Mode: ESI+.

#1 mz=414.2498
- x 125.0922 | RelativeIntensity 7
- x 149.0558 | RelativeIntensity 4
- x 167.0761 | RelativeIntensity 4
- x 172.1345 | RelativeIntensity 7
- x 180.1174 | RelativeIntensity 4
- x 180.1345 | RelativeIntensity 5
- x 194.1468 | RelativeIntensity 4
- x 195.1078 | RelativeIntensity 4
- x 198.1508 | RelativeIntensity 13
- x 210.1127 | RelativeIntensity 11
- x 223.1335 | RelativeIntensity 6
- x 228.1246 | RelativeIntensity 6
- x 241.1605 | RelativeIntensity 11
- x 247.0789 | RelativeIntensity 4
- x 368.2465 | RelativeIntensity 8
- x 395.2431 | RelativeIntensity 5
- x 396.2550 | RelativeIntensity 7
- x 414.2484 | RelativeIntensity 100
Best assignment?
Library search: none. Formula: undetermined. Mass differences fit CH2O2 to 368.2465. RT = 3.3 min

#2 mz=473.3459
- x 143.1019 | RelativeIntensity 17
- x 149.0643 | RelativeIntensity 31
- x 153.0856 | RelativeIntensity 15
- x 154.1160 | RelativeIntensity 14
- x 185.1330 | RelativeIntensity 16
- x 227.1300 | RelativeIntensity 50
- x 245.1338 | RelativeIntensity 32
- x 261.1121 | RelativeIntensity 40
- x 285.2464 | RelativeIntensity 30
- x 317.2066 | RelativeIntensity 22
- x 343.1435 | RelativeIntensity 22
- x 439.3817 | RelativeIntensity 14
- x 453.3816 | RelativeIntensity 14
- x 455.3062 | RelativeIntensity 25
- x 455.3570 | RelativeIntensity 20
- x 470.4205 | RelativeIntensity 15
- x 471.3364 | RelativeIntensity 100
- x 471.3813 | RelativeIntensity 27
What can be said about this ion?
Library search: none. Formula: undetermined. RT = 7.2 min

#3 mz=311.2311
- x 163.1421 | RelativeIntensity 5
- x 177.1382 | RelativeIntensity 7 | ion C11H17N2+
- x 233.1704 | RelativeIntensity 5
- x 251.1487 | RelativeIntensity 4
- x 275.1814 | RelativeIntensity 6
- x 275.2101 | RelativeIntensity 22 | ion C17H27N2O+ (2 H2O lost)
- x 276.1907 | RelativeIntensity 6
- x 276.2131 | RelativeIntensity 5
- x 291.1932 | RelativeIntensity 6
- x 293.2222 | RelativeIntensity 100 | ion C17H29N2O2+ (H2O lost)
- x 294.1727 | RelativeIntensity 5
- x 294.2282 | RelativeIntensity 13
- x 307.1360 | RelativeIntensity 6
- x 309.1393 | RelativeIntensity 6
- x 309.1696 | RelativeIntensity 5
- x 309.1931 | RelativeIntensity 4
- x 309.2207 | RelativeIntensity 6
- x 311.2326 | RelativeIntensity 53 | ion C17H31N2O3+ (precursor)
Which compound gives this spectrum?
Best ion formula, uncertain: C17H31N2O3+. (p = 0.60). RT = 3.4 min

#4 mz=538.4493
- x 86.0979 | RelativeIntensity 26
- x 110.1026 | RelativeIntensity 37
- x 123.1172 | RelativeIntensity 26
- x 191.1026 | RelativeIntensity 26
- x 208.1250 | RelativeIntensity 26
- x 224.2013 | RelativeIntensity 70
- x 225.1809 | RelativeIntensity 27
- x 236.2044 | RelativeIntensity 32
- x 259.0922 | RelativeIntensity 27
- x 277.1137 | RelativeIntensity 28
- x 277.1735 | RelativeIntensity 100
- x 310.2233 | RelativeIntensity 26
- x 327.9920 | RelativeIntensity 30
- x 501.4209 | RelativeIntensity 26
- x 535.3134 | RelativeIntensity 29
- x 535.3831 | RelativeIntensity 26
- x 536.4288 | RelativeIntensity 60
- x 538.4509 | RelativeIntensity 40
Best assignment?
Best ion formula, uncertain: C32H60NO5+. This scan alone may not settle the call. Some main peaks are unassigned, so the spectrum may be mixed. RT = 8.6 min

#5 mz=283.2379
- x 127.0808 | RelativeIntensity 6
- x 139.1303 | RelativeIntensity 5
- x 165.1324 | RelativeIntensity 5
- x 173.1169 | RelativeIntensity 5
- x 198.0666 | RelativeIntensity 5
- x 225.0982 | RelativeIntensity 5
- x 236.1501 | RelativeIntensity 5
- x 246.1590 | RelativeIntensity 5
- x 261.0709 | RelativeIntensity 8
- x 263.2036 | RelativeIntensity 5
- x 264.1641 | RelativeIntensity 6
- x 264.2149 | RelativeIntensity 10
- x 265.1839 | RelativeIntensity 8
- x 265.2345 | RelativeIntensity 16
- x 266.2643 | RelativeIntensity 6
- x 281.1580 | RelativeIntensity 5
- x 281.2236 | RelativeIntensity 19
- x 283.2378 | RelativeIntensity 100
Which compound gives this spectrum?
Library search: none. Formula: undetermined. RT = 3.8 min

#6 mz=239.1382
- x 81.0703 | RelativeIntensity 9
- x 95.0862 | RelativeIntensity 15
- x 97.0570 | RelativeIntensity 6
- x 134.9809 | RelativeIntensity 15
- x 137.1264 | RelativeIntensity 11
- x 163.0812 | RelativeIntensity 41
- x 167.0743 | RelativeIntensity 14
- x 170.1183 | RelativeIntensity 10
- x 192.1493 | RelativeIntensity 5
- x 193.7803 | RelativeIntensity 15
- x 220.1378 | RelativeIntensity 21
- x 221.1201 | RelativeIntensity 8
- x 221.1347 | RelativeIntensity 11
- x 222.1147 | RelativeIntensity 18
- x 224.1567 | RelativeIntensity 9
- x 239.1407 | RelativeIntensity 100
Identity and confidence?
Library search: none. Formula: undetermined. By mass alone: 95.0862 C7H11+, 81.0703 C6H9+. RT = 2.6 min

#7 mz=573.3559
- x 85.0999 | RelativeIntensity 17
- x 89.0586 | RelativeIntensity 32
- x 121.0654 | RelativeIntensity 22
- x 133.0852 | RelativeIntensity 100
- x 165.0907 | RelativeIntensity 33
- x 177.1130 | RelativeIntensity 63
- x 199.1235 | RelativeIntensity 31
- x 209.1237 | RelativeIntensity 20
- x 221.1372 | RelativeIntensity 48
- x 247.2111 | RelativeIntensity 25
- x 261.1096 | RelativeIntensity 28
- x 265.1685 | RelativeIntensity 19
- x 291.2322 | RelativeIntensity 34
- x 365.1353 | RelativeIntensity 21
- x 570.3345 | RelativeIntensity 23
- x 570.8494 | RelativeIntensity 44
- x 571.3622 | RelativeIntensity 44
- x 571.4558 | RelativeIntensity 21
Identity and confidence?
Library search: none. Formula: undetermined. By mass alone: 89.0586 C4H9O2+, 85.0999 C6H13+. RT = 6.3 min

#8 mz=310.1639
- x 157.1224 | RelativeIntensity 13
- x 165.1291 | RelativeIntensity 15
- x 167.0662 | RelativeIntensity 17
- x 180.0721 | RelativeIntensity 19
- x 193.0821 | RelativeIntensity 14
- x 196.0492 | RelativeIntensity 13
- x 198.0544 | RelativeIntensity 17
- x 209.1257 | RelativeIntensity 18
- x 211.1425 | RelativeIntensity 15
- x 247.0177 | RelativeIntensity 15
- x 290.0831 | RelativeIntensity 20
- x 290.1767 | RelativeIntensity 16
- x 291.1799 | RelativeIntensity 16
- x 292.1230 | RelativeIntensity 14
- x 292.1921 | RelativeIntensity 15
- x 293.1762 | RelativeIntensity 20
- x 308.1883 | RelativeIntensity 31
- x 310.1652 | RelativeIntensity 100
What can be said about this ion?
The ion is C14H25NNaO5+. Another ion of the same compound would help confirm this. RT = 2.7 min

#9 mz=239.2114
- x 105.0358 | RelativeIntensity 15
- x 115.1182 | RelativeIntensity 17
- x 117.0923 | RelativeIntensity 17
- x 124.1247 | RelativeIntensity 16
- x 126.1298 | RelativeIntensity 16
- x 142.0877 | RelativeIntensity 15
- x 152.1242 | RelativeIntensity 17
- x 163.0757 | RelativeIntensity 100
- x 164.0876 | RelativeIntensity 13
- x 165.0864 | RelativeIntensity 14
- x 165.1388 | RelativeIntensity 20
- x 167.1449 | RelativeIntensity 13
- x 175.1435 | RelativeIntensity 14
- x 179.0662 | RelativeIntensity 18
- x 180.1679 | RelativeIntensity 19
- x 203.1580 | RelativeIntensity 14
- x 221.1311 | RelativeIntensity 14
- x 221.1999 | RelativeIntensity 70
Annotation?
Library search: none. Formula: undetermined. Mass differences fit H2O to 221.1999. By mass alone: 167.1449 C11H19O+. RT = 3.7 min

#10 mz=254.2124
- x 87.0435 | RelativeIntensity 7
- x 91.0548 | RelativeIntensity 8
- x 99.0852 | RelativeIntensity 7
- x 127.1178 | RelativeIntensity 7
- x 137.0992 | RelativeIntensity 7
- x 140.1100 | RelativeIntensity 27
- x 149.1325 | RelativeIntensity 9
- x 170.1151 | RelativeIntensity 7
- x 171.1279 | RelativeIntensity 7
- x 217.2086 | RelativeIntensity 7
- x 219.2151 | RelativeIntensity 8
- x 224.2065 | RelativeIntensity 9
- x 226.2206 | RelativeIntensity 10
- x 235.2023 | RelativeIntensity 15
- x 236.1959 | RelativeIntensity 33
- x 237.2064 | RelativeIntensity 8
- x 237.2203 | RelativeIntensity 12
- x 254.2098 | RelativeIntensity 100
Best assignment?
Best ion formula, uncertain: C15H28NO2+. This scan alone may not settle the call. RT = 6.0 min

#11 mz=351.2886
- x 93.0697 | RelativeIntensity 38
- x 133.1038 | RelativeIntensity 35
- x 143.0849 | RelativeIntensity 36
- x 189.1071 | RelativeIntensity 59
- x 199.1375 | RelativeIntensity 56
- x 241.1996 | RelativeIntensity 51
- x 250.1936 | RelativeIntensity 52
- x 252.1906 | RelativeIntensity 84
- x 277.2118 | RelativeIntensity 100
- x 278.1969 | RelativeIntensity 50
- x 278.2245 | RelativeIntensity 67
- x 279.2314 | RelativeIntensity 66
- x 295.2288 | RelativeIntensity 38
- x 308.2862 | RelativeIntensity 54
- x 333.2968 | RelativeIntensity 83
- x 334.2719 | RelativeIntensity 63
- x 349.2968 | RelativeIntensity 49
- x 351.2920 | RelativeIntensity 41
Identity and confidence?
Best ion formula, uncertain: C22H39O3+. This scan alone may not settle the call. Some main peaks are unassigned, so the spectrum may be mixed. RT = 7.1 min

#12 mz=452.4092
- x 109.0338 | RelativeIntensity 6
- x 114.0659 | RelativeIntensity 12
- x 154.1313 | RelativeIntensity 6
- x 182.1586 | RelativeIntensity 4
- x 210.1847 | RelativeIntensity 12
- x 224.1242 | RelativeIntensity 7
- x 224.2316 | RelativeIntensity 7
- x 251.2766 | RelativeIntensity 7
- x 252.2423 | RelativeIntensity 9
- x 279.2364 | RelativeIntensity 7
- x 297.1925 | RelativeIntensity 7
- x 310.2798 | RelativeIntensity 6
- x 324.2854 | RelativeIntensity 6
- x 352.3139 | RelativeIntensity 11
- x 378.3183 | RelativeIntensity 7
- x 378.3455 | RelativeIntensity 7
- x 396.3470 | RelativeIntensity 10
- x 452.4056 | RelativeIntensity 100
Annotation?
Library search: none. Ranked ion formulas (unconfirmed): C28H54NO3+ 0.24. Mass differences fit C4H8 to 396.3470. RT = 9.1 min

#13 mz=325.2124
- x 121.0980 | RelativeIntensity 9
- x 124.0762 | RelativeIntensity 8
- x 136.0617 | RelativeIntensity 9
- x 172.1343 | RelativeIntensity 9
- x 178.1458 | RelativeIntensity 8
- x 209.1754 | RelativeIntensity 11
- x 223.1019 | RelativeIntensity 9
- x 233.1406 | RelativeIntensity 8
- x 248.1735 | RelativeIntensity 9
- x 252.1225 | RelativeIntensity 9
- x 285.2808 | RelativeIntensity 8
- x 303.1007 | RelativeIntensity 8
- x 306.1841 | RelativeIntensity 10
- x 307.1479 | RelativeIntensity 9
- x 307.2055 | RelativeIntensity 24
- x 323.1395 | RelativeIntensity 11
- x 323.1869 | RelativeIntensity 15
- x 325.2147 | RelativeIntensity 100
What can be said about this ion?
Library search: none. Formula: undetermined. Mass differences fit H2O to 307.2055. RT = 2.9 min

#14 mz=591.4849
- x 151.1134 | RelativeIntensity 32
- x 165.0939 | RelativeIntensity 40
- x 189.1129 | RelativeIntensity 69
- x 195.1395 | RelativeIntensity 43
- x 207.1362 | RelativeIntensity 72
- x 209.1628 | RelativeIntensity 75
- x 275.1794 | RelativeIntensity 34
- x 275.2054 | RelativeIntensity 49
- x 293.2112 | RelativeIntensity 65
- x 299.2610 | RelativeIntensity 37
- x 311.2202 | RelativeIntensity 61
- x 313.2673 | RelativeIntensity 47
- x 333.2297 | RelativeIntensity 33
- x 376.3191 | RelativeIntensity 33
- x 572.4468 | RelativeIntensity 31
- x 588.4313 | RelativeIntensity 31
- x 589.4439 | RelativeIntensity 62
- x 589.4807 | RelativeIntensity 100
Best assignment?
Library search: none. Formula: undetermined. By mass alone: 151.1134 C10H15O+. RT = 8.6 min

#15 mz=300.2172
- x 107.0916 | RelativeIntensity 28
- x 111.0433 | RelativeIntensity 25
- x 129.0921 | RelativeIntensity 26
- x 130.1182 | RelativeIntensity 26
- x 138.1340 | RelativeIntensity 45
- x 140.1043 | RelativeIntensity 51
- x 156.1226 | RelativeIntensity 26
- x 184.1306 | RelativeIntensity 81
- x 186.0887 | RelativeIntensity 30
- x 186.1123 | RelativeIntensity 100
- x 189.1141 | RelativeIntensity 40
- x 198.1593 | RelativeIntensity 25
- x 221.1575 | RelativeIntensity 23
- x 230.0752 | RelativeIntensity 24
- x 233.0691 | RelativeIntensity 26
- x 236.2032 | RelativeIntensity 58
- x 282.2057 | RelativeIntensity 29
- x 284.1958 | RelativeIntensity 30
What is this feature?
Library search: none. Formula: undetermined. Mass differences fit H2O to 282.2057, CH2O2 + H2O to 236.2032. RT = 4.0 min

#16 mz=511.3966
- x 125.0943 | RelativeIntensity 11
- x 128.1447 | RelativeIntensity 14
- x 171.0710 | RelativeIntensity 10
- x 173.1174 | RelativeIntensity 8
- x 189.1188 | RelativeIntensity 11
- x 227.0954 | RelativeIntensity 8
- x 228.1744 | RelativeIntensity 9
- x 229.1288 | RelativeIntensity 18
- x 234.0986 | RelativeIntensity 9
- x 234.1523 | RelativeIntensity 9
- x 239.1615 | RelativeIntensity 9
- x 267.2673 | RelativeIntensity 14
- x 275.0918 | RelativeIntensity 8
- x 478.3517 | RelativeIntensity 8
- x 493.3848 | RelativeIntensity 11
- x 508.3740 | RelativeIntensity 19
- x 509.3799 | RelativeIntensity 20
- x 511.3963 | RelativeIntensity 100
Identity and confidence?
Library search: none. Formula: undetermined. Mass differences fit H2O to 493.3848. By mass alone: 128.1447 C8H18N+. RT = 8.2 min

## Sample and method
Sample origin: Homo sapiens
Acquired on: maXis
Clinical group: deceased
Material: skin swab
Method: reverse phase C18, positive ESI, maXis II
Treatment: decomposition of donor body outdoors
Extract: 80% methanol
Dataset: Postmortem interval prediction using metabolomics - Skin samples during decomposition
